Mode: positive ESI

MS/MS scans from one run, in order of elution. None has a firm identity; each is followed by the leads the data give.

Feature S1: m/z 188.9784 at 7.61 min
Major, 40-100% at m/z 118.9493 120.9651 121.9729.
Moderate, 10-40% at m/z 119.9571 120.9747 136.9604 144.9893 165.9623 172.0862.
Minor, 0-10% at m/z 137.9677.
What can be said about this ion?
Likely inorganic or metal-containing ion. Estimated probability 0.80.

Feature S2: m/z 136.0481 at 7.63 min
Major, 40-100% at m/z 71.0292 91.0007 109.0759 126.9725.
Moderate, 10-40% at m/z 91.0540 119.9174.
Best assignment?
Best ion formula, uncertain: C4H7N3NaO+. This ion alone may not settle the call.

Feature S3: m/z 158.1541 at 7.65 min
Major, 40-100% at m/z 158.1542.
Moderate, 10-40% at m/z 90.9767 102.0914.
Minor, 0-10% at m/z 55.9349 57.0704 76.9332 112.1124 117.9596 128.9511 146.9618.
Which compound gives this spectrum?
Likely formula C9H19NO ([M+H]+, ion C9H20NO+). Estimated probability 0.87.
Peak formulas, by exact mass: m/z 57.0704 C4H9+; m/z 102.0914 C5H12NO+; m/z 112.1124 C7H14N+; m/z 158.1542 C9H20NO+ precursor

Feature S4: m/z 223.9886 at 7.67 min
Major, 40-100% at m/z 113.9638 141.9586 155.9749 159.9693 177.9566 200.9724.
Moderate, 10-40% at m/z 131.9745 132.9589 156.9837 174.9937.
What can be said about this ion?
Likely inorganic or metal-containing ion. Estimated probability 0.80.

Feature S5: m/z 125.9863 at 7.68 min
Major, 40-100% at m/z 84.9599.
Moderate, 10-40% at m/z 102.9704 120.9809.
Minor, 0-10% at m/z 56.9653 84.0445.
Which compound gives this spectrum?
Likely calcium adduct ion: CaC3H4NO2+. Estimated probability 0.65.

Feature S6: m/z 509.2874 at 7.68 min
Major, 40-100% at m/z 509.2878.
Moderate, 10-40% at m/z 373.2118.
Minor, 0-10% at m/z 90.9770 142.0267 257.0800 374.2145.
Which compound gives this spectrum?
Ion formula C29H42NaO6+; adduct and structure open. This ion alone may not settle the call.

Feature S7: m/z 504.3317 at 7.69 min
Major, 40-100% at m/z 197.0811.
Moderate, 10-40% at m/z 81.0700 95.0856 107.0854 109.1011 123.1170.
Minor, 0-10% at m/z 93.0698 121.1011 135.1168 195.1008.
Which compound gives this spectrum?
Likely formula C29H42O6 ([M+NH4]+, ion C29H46NO6+). Estimated probability 0.87.
Peak formulas, by exact mass: m/z 81.0700 C6H9+; m/z 93.0698 C7H9+; m/z 95.0856 C7H11+; m/z 107.0854 C8H11+; m/z 109.1011 C8H13+; m/z 121.1011 C9H13+; m/z 123.1170 C9H15+; m/z 135.1168 C10H15+; m/z 195.1008 C11H15O3+; m/z 197.0811 C10H13O4+

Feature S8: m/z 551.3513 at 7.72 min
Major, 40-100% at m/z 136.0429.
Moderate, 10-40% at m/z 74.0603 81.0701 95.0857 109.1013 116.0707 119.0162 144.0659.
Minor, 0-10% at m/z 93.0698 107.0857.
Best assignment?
Best ion formula, uncertain: C30H51N2O5S+. Estimated probability 0.66.
Peak formulas, by exact mass: m/z 74.0603 C3H8NO+; m/z 81.0701 C6H9+; m/z 95.0857 C7H11+; m/z 107.0857 C8H11+; m/z 109.1013 C8H13+; m/z 116.0707 C5H10NO2+; m/z 119.0162 C4H7O2S+; m/z 136.0429 C4H10NO2S+; m/z 144.0659 C6H10NO3+

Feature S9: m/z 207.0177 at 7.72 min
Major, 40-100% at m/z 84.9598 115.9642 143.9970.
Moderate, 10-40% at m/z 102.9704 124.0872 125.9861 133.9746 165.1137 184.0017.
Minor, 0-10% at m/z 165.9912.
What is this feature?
Likely inorganic or metal-containing ion. A better scan would help confirm this. Estimated probability 0.78.

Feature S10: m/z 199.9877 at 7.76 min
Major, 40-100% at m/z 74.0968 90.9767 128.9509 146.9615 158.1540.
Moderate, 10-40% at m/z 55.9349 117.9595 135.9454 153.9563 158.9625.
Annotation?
Likely inorganic or metal-containing ion. Estimated probability 0.80.

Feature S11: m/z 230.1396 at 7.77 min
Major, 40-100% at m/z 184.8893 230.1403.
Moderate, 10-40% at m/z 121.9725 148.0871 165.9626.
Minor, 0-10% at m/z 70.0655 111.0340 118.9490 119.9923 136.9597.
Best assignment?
Best ion formula, uncertain: C12H16N5+. This ion alone may not settle the call.

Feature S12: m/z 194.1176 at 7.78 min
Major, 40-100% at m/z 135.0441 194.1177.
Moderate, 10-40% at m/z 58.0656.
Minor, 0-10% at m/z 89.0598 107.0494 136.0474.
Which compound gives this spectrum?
[M]+ of C11H16NO2; best candidate, uncertain: (4-carboxyphenyl)methyl-trimethylazanium, C[N+](C)(C)Cc1ccc(C(=O)O)cc1. Estimated probability 0.58.
Peak formulas, by exact mass: m/z 58.0656 C3H8N+; m/z 107.0494 C7H7O+; m/z 135.0441 C8H7O2+; m/z 194.1177 C11H16NO2+ precursor
Possible structures for C11H16NO2 [M]+ (probability): (4-carboxyphenyl)methyl-trimethylazanium, C[N+](C)(C)Cc1ccc(C(=O)O)cc1: 0.58; (3-carboxyphenyl)methyl-trimethylazanium, C[N+](C)(C)Cc1cccc(C(=O)O)c1: 0.06; something else: 0.36

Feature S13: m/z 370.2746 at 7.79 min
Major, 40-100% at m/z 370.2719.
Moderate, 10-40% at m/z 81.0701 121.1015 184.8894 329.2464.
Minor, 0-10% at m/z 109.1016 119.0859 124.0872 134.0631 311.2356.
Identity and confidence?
By mass alone: 121.1015 C9H13+, 119.0859 C9H11+, 109.1016 C8H13+, 81.0701 C6H9+.

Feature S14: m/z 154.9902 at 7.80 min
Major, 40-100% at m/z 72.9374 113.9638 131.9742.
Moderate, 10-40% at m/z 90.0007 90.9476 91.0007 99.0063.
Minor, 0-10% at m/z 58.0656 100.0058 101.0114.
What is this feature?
Likely iron adduct ion: FeC4H7N2O+. Estimated probability 0.93.

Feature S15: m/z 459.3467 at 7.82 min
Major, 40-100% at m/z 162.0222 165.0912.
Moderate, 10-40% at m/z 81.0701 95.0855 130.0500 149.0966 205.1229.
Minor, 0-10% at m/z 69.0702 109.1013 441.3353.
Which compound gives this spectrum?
Likely formula C29H46O4 ([M+H]+, ion C29H47O4+). Likely class: Prenol lipids. Estimated probability 0.71.
Peak formulas, by exact mass: m/z 69.0702 C5H9+; m/z 81.0701 C6H9+; m/z 95.0855 C7H11+; m/z 109.1013 C8H13+; m/z 149.0966 C10H13O+; m/z 165.0912 C10H13O2+; m/z 205.1229 C13H17O2+; m/z 441.3353 C29H45O3+
Possible structures for C29H46O4 [M+H]+ (probability): CC(=CCCC(C)CCCC(C)CCCC1(C)CCc2c(C)c(O)c(C)c(C)c2O1)C(=O)O (in silico): 0.14; Cc1c(C)c2c(c(C=O)c1O)CCC(C)(C(=O)CCC(C)CCCC(C)CCCC(C)C)O2: 0.10; something else: 0.76

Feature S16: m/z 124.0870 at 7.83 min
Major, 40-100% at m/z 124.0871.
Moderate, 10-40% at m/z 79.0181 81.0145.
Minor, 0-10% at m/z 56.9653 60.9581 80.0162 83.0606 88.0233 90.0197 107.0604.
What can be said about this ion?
Best ion formula, uncertain: C6H10N3+.

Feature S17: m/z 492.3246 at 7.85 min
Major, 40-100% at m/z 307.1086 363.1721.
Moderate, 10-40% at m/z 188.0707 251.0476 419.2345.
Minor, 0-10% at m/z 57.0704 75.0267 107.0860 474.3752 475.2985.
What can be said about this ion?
[M+NH4]+ of C28H43O4P; best candidate, uncertain: bis(2,4-ditert-butylphenyl) hydrogen phosphate, CC(C)(C)c1ccc(OP(=O)(O)Oc2ccc(C(C)(C)C)cc2C(C)(C)C)c(C(C)(C)C)c1. Likely class: Organic phosphoric acids and derivatives. Estimated probability 0.61.
Peak formulas, by exact mass: m/z 57.0704 C4H9+; m/z 107.0860 C8H11+; m/z 251.0476 C12H12O4P+; m/z 307.1086 C16H20O4P+; m/z 363.1721 C20H28O4P+; m/z 419.2345 C24H36O4P+; m/z 475.2985 C28H44O4P+
Possible structures for C28H43O4P [M+NH4]+ (probability): bis(2,4-ditert-butylphenyl) hydrogen phosphate, CC(C)(C)c1ccc(OP(=O)(O)Oc2ccc(C(C)(C)C)cc2C(C)(C)C)c(C(C)(C)C)c1: 0.61; bis(2,6-ditert-butylphenyl) hydrogen phosphate, CC(C)(C)c1cccc(C(C)(C)C)c1OP(=O)(O)Oc1c(C(C)(C)C)cccc1C(C)(C)C: 0.04; bis(3,5-ditert-butylphenyl) hydrogen phosphate, CC(C)(C)c1cc(OP(=O)(O)Oc2cc(C(C)(C)C)cc(C(C)(C)C)c2)cc(C(C)(C)C)c1: 0.03; something else: 0.32

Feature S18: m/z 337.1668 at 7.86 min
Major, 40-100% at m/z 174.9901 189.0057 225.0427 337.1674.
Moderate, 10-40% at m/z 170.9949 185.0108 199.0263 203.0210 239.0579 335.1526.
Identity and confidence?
Likely metal adduct ion. Estimated probability 0.88.

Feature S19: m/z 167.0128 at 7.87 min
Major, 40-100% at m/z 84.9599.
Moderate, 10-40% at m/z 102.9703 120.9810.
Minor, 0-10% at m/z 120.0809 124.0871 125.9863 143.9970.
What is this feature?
Likely inorganic or metal-containing ion. Estimated probability 0.80.

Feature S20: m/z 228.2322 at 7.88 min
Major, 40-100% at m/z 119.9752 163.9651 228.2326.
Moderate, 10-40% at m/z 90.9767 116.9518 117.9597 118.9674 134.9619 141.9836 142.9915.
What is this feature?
Likely inorganic or metal-containing ion. Estimated probability 0.80.

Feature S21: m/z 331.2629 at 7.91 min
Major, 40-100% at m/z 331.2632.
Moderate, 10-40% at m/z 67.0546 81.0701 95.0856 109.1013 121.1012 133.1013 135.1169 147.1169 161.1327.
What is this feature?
A weak lead: FA 22:4;O, C22H36O3, [M+H-H2O]+. Estimated probability 0.84.
Peak formulas, by exact mass: m/z 67.0546 C5H7+; m/z 81.0701 C6H9+; m/z 95.0856 C7H11+; m/z 109.1013 C8H13+; m/z 121.1012 C9H13+; m/z 133.1013 C10H13+; m/z 135.1169 C10H15+; m/z 147.1169 C11H15+; m/z 161.1327 C12H17+; m/z 331.2632 C22H35O2+ precursor

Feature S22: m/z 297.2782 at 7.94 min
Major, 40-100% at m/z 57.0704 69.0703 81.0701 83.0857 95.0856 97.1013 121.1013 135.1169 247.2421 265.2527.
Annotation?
A weak lead: FA 18:1 methyl ester, C19H36O2, [M+H]+. Estimated probability 0.65.
Peak formulas, by exact mass: m/z 57.0704 C4H9+; m/z 69.0703 C5H9+; m/z 81.0701 C6H9+; m/z 83.0857 C6H11+; m/z 95.0856 C7H11+; m/z 97.1013 C7H13+; m/z 121.1013 C9H13+; m/z 135.1169 C10H15+; m/z 247.2421 C18H31+; m/z 265.2527 C18H33O+

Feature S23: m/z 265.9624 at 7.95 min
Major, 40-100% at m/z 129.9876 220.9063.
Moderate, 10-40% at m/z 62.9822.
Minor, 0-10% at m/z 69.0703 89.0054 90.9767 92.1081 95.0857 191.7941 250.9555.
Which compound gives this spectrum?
Likely inorganic or metal-containing ion. Estimated probability 0.80.

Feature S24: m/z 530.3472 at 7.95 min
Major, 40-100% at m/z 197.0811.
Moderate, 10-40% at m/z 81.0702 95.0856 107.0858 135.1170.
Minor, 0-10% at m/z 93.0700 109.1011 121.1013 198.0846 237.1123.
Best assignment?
Best ion formula, uncertain: C31H48NO6+. Estimated probability 0.70.
Peak formulas, by exact mass: m/z 81.0702 C6H9+; m/z 93.0700 C7H9+; m/z 95.0856 C7H11+; m/z 107.0858 C8H11+; m/z 109.1011 C8H13+; m/z 121.1013 C9H13+; m/z 135.1170 C10H15+; m/z 197.0811 C10H13O4+; m/z 237.1123 C13H17O4+

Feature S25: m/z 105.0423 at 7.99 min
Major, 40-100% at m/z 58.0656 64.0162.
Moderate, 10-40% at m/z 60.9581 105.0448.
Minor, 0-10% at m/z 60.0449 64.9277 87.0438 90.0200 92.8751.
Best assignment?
By mass alone: 60.0449 C2H6NO+.

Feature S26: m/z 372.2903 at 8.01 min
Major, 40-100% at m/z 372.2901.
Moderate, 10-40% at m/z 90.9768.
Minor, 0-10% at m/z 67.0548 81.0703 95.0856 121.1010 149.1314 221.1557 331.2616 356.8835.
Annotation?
Best ion formula, uncertain: C24H38NO2+.

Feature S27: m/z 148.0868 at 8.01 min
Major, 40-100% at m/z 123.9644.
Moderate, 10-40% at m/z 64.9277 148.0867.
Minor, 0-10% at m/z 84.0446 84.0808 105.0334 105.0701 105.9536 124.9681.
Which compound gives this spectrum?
Best ion formula, uncertain: C8H10N3+. A better scan would help confirm this. Much of the strong signal is not assigned to this ion.

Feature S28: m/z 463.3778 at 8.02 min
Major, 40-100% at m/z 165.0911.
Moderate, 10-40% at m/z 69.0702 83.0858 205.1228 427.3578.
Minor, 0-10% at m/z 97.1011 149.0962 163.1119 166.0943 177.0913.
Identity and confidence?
Tentatively Cc1c(C)c2c(c(C)c1O)CCC(C)(CCCC(C)CCCC(C)(O)CCCC(C)(C)O)O2 or a related isomer (C29H50O4, [M+H]+). Likely class: Prenol lipids. Estimated probability 0.51.
Peak formulas, by exact mass: m/z 69.0702 C5H9+; m/z 83.0858 C6H11+; m/z 97.1011 C7H13+; m/z 149.0962 C10H13O+; m/z 163.1119 C11H15O+; m/z 165.0911 C10H13O2+; m/z 177.0913 C11H13O2+; m/z 205.1228 C13H17O2+; m/z 427.3578 C29H47O2+
Possible structures for C29H50O4 [M+H]+ (probability): Cc1c(C)c2c(c(C)c1O)CCC(C)(CCCC(C)CCCC(C)(O)CCCC(C)(C)O)O2: 0.15; Cc1c(C)c2c(c(C)c1O)CCC(C)(CCCC(C)CC(O)CC(C)CCCC(C)(C)O)O2: 0.05; something else: 0.80

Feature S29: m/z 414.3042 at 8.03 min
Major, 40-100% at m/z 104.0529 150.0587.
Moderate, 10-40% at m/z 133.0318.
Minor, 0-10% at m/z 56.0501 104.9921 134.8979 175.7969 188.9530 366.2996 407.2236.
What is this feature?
Likely the lipid FA 18:1 amide of methionine (C23H43NO3S, [M+H]+). Estimated probability 0.79.
Peak formulas, by exact mass: m/z 56.0501 C3H6N+; m/z 104.0529 C4H10NS+; m/z 133.0318 C5H9O2S+; m/z 150.0587 C5H12NO2S+; m/z 366.2996 C22H40NO3+

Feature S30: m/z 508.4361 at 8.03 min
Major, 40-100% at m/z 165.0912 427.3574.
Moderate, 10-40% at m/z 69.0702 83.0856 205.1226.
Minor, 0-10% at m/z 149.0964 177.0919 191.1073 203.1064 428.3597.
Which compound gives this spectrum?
Likely formula C31H54O4 ([M+NH4]+, ion C31H58NO4+). Likely class: Prenol lipids. Estimated probability 0.86.
Peak formulas, by exact mass: m/z 69.0702 C5H9+; m/z 83.0856 C6H11+; m/z 165.0912 C10H13O2+; m/z 177.0919 C11H13O2+; m/z 191.1073 C12H15O2+; m/z 205.1226 C13H17O2+; m/z 427.3574 C29H47O2+

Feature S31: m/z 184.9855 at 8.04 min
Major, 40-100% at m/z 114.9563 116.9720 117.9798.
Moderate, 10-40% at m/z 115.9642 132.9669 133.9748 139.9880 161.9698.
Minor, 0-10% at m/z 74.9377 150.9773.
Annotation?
Likely inorganic or metal-containing ion. Estimated probability 0.80.

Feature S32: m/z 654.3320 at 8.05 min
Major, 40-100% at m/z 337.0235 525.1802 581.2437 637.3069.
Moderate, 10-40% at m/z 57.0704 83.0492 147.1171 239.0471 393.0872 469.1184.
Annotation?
[M+NH4]+ of C33H50O8P2; best candidate, uncertain: CC(C)(C)c1ccc(OP2(=O)OCC3(CO2)COP(=O)(Oc2ccc(C(C)(C)C)cc2C(C)(C)C)OC3)c(C(C)(C)C)c1. Likely class: Organic phosphoric acids and derivatives. Estimated probability 0.65.
Peak formulas, by exact mass: m/z 57.0704 C4H9+; m/z 83.0492 C5H7O+; m/z 147.1171 C11H15+; m/z 239.0471 C11H12O4P+; m/z 337.0235 C11H15O8P2+; m/z 393.0872 C15H23O8P2+; m/z 469.1184 C21H27O8P2+; m/z 525.1802 C25H35O8P2+; m/z 581.2437 C29H43O8P2+; m/z 637.3069 C33H51O8P2+
Possible structures for C33H50O8P2 [M+NH4]+ (probability): CC(C)(C)c1ccc(OP2(=O)OCC3(CO2)COP(=O)(Oc2ccc(C(C)(C)C)cc2C(C)(C)C)OC3)c(C(C)(C)C)c1: 0.65; something else: 0.35

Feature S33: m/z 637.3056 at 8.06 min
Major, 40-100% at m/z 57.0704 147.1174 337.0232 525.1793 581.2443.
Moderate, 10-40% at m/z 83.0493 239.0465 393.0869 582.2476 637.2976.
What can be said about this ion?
Best ion formula, uncertain: C33H51O8P2+. Estimated probability 0.77.
Peak formulas, by exact mass: m/z 57.0704 C4H9+; m/z 83.0493 C5H7O+; m/z 147.1174 C11H15+; m/z 239.0465 C11H12O4P+; m/z 337.0232 C11H15O8P2+; m/z 393.0869 C15H23O8P2+; m/z 525.1793 C25H35O8P2+; m/z 581.2443 C29H43O8P2+

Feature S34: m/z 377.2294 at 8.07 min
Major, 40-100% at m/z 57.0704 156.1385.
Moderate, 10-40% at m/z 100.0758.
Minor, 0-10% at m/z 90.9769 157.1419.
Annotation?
By mass alone: 156.1385 C9H18NO+, 57.0704 C4H9+. Tentative formulas, best first: C17H33N2O7+ (80% of fragment height).
